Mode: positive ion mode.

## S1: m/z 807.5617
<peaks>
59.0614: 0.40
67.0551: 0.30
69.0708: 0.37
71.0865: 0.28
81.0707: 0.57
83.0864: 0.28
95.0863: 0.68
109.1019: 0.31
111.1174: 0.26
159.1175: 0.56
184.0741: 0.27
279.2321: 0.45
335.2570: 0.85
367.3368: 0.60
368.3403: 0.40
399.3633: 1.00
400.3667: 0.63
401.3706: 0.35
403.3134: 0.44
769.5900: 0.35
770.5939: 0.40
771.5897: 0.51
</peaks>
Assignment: Losses from the precursor: HCl to 771.5897. Small ions: 111.1174 C8H15+, 109.1019 C8H13+, 95.0863 C7H11+, 83.0864 C6H11+, 81.0707 C6H9+, 71.0865 C5H11+, 69.0708 C5H9+, 67.0551 C5H7+, 59.0614 C2H7N2+. Retention 970 s.

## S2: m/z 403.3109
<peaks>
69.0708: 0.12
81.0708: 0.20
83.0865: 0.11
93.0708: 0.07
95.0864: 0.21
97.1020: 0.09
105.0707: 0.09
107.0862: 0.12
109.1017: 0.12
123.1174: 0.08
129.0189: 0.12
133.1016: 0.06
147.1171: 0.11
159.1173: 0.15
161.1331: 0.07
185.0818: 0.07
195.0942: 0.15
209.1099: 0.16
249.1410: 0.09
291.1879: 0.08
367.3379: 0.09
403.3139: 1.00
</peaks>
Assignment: Losses from the precursor: HCl to 367.3379. Small ions: 123.1174 C9H15+, 109.1017 C8H13+, 107.0862 C8H11+, 105.0707 C8H9+, 97.1020 C7H13+, 95.0864 C7H11+, 93.0708 C7H9+, 83.0865 C6H11+, 81.0708 C6H9+, 69.0708 C5H9+. Tentative formulas, best first: C28H39N2+ 0.31. Retention 971 s.

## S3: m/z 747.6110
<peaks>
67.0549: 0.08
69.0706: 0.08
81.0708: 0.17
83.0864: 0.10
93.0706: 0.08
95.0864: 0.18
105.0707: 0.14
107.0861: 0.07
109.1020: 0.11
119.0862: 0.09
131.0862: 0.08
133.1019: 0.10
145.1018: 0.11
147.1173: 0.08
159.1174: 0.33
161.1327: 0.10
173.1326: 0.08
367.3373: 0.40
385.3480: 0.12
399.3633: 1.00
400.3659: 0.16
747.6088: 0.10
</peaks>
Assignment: Small ions: 133.1019 C10H13+, 131.0862 C10H11+, 119.0862 C9H11+, 109.1020 C8H13+, 107.0861 C8H11+, 105.0707 C8H9+, 95.0864 C7H11+, 93.0706 C7H9+, 83.0864 C6H11+, 81.0708 C6H9+, 69.0706 C5H9+, 67.0549 C5H7+. Tentative formulas, best first: C46H83O7+ 0.29; C41H83N2O9+ 0.15; C53H79O2+ 0.14. Retention 971 s.

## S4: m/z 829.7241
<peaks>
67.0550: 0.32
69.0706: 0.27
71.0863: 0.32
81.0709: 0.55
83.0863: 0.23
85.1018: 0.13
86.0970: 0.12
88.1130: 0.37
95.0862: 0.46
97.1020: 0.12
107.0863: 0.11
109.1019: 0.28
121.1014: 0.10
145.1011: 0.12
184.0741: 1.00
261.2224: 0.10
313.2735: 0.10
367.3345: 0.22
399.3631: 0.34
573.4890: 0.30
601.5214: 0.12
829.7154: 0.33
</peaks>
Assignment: Small ions: 109.1019 C8H13+, 107.0863 C8H11+, 97.1020 C7H13+, 95.0862 C7H11+, 88.1130 C5H14N+, 86.0970 C5H12N+, 85.1018 C6H13+, 83.0863 C6H11+, 81.0709 C6H9+, 71.0863 C5H11+, 69.0706 C5H9+, 67.0550 C5H7+. Retention 971 s.

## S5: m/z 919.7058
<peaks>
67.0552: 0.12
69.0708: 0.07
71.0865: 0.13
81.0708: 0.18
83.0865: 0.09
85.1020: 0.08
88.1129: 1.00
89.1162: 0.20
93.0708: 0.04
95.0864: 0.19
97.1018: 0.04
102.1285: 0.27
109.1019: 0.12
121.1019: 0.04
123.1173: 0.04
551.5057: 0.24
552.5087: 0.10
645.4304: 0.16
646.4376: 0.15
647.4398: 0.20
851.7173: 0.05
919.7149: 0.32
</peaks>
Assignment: Small ions: 109.1019 C8H13+, 102.1285 C6H16N+, 95.0864 C7H11+, 88.1129 C5H14N+, 85.1020 C6H13+, 83.0865 C6H11+, 81.0708 C6H9+, 71.0865 C5H11+, 69.0708 C5H9+, 67.0552 C5H7+. Retention 973 s.

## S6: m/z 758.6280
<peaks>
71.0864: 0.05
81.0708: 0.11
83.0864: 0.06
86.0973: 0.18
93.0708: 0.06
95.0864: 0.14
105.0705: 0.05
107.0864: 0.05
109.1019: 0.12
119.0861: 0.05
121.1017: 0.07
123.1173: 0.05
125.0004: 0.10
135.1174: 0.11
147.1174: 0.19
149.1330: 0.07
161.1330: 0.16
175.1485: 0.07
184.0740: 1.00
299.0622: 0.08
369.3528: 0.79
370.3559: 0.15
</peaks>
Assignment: Small ions: 121.1017 C9H13+, 119.0861 C9H11+, 109.1019 C8H13+, 107.0864 C8H11+, 105.0705 C8H9+, 95.0864 C7H11+, 93.0708 C7H9+, 86.0973 C5H12N+, 83.0864 C6H11+, 81.0708 C6H9+. Retention 973 s.

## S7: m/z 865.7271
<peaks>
67.0552: 0.10 C5H7+
69.0708: 0.08 C5H9+
71.0865: 0.06 C5H11+
74.0972: 0.03
79.0551: 0.03 C6H7+
81.0708: 0.14 C6H9+
83.0864: 0.08 C6H11+
85.1020: 0.03 C6H13+
88.1128: 0.05
93.0709: 0.04 C7H9+
95.0863: 0.14 C7H11+
97.1020: 0.04 C7H13+
102.1285: 0.04
109.1020: 0.07 C8H13+
121.1017: 0.03 C9H13+
123.1174: 0.04 C9H15+
561.4919: 0.03
563.5038: 0.04
564.5074: 0.02
583.4747: 0.03
623.5035: 0.02 C39H68NaO4+
865.7282: 1.00 C54H98NaO6+ precursor
</peaks>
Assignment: Ion C54H98NaO6+, likely [M+Na]+ of C54H98O6; structure open. Class: Glycerolipids. (p = 0.93). Retention 976 s.

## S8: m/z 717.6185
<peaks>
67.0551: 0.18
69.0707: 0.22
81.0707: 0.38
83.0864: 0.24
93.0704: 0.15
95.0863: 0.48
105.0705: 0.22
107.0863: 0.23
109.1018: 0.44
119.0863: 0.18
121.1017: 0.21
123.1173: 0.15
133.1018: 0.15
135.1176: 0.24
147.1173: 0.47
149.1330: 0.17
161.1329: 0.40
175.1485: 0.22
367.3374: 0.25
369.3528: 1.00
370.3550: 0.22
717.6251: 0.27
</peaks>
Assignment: Small ions: 135.1176 C10H15+, 119.0863 C9H11+, 109.1018 C8H13+, 107.0863 C8H11+, 105.0705 C8H9+, 95.0863 C7H11+, 93.0704 C7H9+, 83.0864 C6H11+, 81.0707 C6H9+, 69.0707 C5H9+, 67.0551 C5H7+. Tentative formulas, best first: C49H81O3+ 0.41. Retention 976 s.

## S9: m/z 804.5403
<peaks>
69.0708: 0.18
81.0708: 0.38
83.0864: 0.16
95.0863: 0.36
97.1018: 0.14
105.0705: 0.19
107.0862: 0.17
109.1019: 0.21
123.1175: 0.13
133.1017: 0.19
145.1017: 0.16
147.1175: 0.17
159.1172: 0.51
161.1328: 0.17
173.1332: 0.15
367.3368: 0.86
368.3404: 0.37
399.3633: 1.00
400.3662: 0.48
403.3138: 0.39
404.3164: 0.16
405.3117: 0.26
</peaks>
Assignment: Small ions: 123.1175 C9H15+, 109.1019 C8H13+, 107.0862 C8H11+, 105.0705 C8H9+, 97.1018 C7H13+, 95.0863 C7H11+, 83.0864 C6H11+, 81.0708 C6H9+, 69.0708 C5H9+. Retention 977 s.

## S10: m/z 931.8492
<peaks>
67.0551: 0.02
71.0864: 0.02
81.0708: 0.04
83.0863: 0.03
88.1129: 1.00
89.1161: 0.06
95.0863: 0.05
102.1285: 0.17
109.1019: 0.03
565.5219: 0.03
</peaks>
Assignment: Small ions: 102.1285 C6H16N+, 88.1129 C5H14N+. Retention 977 s.

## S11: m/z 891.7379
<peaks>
67.0552: 0.12 C5H7+
69.0708: 0.08 C5H9+
74.0973: 0.10
79.0550: 0.04 C6H7+
81.0707: 0.17 C6H9+
83.0863: 0.07 C6H11+
88.1129: 0.16
93.0708: 0.04 C7H9+
95.0863: 0.16 C7H11+
97.1022: 0.04 C7H13+
99.0845: 0.04
102.1284: 0.11
107.0863: 0.04 C8H11+
109.1018: 0.06 C8H13+
121.1017: 0.04 C9H13+
123.1171: 0.03 C9H15+
135.1173: 0.04 C10H15+
264.2695: 0.11
589.5206: 0.04
609.4853: 0.04 C38H66NaO4+
611.5016: 0.04 C38H68NaO4+
891.7433: 1.00 C56H100NaO6+ precursor
</peaks>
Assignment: Ion formula probably C56H100NaO6+. Retention 977 s.

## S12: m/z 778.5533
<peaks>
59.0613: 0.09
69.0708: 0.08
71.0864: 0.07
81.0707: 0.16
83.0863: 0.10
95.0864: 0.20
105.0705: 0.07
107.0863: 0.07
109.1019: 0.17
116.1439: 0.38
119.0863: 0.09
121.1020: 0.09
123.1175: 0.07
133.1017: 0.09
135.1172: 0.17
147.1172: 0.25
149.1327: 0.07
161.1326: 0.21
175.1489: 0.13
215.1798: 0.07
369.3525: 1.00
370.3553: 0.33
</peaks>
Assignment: Small ions: 123.1175 C9H15+, 121.1020 C9H13+, 119.0863 C9H11+, 116.1439 C7H18N+, 109.1019 C8H13+, 107.0863 C8H11+, 105.0705 C8H9+, 95.0864 C7H11+, 83.0863 C6H11+, 81.0707 C6H9+, 71.0864 C5H11+, 69.0708 C5H9+, 59.0613 C2H7N2+. Retention 977 s.

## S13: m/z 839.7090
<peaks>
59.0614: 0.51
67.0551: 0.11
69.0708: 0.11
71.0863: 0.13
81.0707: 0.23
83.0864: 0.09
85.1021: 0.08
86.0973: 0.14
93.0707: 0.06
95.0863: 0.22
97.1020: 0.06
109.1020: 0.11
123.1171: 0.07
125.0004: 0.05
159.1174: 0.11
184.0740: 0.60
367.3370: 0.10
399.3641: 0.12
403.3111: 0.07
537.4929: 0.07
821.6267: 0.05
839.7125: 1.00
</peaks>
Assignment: Small ions: 109.1020 C8H13+, 97.1020 C7H13+, 95.0863 C7H11+, 93.0707 C7H9+, 86.0973 C5H12N+, 85.1021 C6H13+, 83.0864 C6H11+, 81.0707 C6H9+, 71.0863 C5H11+, 69.0708 C5H9+, 67.0551 C5H7+, 59.0614 C2H7N2+. Retention 978 s.

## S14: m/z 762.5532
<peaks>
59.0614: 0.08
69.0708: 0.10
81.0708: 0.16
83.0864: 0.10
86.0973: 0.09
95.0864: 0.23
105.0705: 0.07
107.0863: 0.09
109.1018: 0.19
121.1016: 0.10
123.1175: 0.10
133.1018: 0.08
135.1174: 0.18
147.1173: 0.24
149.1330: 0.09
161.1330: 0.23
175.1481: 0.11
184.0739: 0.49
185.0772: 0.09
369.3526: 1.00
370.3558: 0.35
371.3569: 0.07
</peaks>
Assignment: Small ions: 133.1018 C10H13+, 123.1175 C9H15+, 109.1018 C8H13+, 107.0863 C8H11+, 105.0705 C8H9+, 95.0864 C7H11+, 86.0973 C5H12N+, 83.0864 C6H11+, 81.0708 C6H9+, 69.0708 C5H9+, 59.0614 C2H7N2+. Retention 979 s.

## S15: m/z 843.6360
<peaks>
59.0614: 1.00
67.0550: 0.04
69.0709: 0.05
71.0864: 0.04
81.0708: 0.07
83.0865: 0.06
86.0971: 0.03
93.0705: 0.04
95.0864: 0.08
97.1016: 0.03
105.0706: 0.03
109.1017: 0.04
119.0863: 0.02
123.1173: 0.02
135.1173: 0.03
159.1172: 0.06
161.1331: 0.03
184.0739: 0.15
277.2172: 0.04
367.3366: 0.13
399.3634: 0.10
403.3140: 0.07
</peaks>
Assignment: Small ions: 95.0864 C7H11+, 83.0865 C6H11+, 81.0708 C6H9+, 69.0709 C5H9+, 59.0614 C2H7N2+. Retention 979 s.

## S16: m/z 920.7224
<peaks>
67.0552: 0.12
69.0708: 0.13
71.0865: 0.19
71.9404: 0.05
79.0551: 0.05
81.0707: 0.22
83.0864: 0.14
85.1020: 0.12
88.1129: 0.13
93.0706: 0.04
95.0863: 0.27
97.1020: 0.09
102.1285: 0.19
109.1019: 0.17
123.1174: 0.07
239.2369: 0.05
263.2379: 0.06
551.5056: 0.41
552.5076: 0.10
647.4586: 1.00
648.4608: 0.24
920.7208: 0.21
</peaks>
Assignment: Small ions: 123.1174 C9H15+, 109.1019 C8H13+, 102.1285 C6H16N+, 97.1020 C7H13+, 95.0863 C7H11+, 88.1129 C5H14N+, 85.1020 C6H13+, 83.0864 C6H11+, 81.0707 C6H9+, 71.0865 C5H11+, 69.0708 C5H9+, 67.0552 C5H7+. Retention 980 s.

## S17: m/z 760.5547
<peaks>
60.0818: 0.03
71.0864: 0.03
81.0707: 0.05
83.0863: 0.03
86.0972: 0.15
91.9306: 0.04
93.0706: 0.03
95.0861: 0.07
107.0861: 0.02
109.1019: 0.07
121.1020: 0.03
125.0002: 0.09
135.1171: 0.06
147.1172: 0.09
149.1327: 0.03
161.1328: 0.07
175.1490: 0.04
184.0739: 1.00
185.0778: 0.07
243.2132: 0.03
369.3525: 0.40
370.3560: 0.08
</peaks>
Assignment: Small ions: 109.1019 C8H13+, 95.0861 C7H11+, 86.0972 C5H12N+. Retention 980 s.

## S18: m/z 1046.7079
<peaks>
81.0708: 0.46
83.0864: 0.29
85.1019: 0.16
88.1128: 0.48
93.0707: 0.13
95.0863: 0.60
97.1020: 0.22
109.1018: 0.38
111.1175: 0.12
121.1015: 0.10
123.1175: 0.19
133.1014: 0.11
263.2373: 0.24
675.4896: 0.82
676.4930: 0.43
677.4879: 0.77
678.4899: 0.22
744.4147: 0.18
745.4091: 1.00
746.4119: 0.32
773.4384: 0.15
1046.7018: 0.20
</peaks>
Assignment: Small ions: 123.1175 C9H15+, 111.1175 C8H15+, 109.1018 C8H13+, 97.1020 C7H13+, 95.0863 C7H11+, 93.0707 C7H9+, 88.1128 C5H14N+, 85.1019 C6H13+, 83.0864 C6H11+, 81.0708 C6H9+. Retention 980 s.

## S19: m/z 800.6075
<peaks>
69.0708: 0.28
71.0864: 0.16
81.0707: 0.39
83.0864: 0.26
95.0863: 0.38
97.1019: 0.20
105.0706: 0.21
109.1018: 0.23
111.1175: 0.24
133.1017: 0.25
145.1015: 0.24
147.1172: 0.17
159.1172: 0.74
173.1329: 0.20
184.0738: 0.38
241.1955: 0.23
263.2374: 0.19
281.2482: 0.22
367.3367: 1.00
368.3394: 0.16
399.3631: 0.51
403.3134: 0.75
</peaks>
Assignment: Small ions: 111.1175 C8H15+, 109.1018 C8H13+, 105.0706 C8H9+, 97.1019 C7H13+, 95.0863 C7H11+, 83.0864 C6H11+, 81.0707 C6H9+, 71.0864 C5H11+, 69.0708 C5H9+. Retention 981 s.

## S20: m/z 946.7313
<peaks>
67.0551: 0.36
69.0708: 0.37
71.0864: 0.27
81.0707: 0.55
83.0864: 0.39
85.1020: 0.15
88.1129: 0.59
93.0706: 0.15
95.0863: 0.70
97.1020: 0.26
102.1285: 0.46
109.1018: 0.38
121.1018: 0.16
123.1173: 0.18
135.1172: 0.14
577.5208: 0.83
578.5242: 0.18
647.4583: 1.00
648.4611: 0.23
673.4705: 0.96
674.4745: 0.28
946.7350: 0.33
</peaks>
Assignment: Small ions: 121.1018 C9H13+, 109.1018 C8H13+, 102.1285 C6H16N+, 97.1020 C7H13+, 95.0863 C7H11+, 93.0706 C7H9+, 88.1129 C5H14N+, 85.1020 C6H13+, 83.0864 C6H11+, 81.0707 C6H9+, 71.0864 C5H11+, 69.0708 C5H9+, 67.0551 C5H7+. Retention 981 s.

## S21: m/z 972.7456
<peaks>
69.0708: 0.22 C5H9+
79.0551: 0.08 C6H7+
81.0708: 0.32 C6H9+
83.0864: 0.21 C6H11+
88.1129: 0.98 C5H14N+
89.1161: 0.12
93.0707: 0.12 C7H9+
95.0863: 0.36 C7H11+
97.1019: 0.14 C7H13+
102.1285: 0.44 C6H16N+
107.0863: 0.08 C8H11+
109.1018: 0.19 C8H13+
121.1019: 0.13 C9H13+
135.1174: 0.12 C10H15+
263.2372: 0.07 C18H31O+
603.5362: 0.42 C39H71O4+
604.5397: 0.10
673.4734: 1.00
674.4769: 0.25
903.7444: 0.08 C59H99O6+ (CH4KN lost)
904.7452: 0.14 C58H98NO6+ (C2H5K lost)
972.7554: 0.08 C60H103KNO6+ precursor
</peaks>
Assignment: Ion formula probably C60H103KNO6+. Another ion of the same compound would help confirm this. (p = 0.75). Retention 981 s.

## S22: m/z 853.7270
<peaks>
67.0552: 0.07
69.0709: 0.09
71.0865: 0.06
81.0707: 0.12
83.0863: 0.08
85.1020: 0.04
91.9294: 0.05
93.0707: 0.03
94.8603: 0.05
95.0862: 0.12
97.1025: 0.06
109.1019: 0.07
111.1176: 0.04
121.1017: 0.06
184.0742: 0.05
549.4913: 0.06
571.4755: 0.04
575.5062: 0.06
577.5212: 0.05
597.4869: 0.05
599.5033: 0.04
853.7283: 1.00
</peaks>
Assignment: Small ions: 121.1017 C9H13+, 111.1176 C8H15+, 109.1019 C8H13+, 97.1025 C7H13+, 95.0862 C7H11+, 93.0707 C7H9+, 85.1020 C6H13+, 83.0863 C6H11+, 81.0707 C6H9+, 71.0865 C5H11+, 69.0709 C5H9+, 67.0552 C5H7+. Retention 982 s.

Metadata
Sample origin: Homo sapiens
Mass spectrometer: Q-Exactive
Preparation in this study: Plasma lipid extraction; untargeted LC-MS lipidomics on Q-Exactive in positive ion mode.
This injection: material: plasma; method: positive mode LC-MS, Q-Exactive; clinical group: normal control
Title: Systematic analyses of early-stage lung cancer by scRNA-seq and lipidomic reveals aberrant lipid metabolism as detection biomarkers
